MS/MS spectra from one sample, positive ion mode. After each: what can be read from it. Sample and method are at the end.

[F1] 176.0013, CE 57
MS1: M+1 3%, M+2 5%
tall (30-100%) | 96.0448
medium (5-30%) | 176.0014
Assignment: Likely formula C5H5NO4S ([M+H]+, ion C5H6NO4S+). RT 29 s.
Structure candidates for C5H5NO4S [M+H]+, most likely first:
  3-Hydroxypyridine sulfate, O=S(=O)(O)Oc1cccnc1, p=0.14
  none of these, p=0.86
Peak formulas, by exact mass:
  m/z 176.0014 precursor
  m/z 96.0448 C5H6NO+ (loss of SO3)

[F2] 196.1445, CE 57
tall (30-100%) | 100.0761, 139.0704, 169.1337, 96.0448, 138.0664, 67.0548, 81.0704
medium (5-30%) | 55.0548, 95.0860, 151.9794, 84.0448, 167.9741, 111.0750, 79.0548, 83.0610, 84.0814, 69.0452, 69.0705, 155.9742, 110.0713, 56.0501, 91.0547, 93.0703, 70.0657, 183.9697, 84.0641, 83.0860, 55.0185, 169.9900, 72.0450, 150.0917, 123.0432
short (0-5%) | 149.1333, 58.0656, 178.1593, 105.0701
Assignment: Best ion formula, uncertain: C10H18N3O+. This spectrum alone may not be enough to confirm it. The spectrum may be mixed. RT 29 s.
Structure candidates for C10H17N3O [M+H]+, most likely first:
  CC(=O)NCCCN1CCCC1C#N (in silico), p=0.16
  none of these, p=0.84
Peak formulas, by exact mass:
  m/z 169.1337 C9H17N2O+ (loss of HCN)
  m/z 150.0917 C9H12NO+ (loss of CH6N2)
  m/z 138.0664 C6H8N3O+ (loss of C4H10)
  m/z 110.0713 C5H8N3+ (loss of C5H10O)
  m/z 105.0701 C8H9+ (loss of C2H9N3O)
  m/z 100.0761 C5H10NO+ (loss of C5H8N2)
  m/z 96.0448 C5H6NO+
  m/z 95.0860 C7H11+
  m/z 93.0703 C7H9+
  m/z 91.0547 C7H7+
  m/z 84.0814 C5H10N+
  m/z 84.0448 C4H6NO+
  m/z 83.0860 C6H11+
  m/z 83.0610 C4H7N2+
  m/z 81.0704 C6H9+
  m/z 79.0548 C6H7+
  m/z 72.0450 C3H6NO+
  m/z 70.0657 C4H8N+
  m/z 69.0705 C5H9+
  m/z 69.0452 C3H5N2+
  m/z 67.0548 C5H7+
  m/z 58.0656 C3H8N+
  m/z 56.0501 C3H6N+
  m/z 55.0548 C4H7+
  m/z 55.0185 C3H3O+

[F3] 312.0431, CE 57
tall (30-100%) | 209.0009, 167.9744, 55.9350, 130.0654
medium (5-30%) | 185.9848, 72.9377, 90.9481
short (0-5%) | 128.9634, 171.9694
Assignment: Reads as inorganic or metal-containing ion. The spectrum may be mixed. RT 29 s.

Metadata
Acquired on: Thermo Q Exactive HF hybrid Orbitrap
Sample: material: bacterial growth medium; run type: medium control; medium: Brain Heart Infusion; chromatography: HILIC; ACQUITY UPLC BEH Amide (150 x 2.1mm,1.7um)
Project: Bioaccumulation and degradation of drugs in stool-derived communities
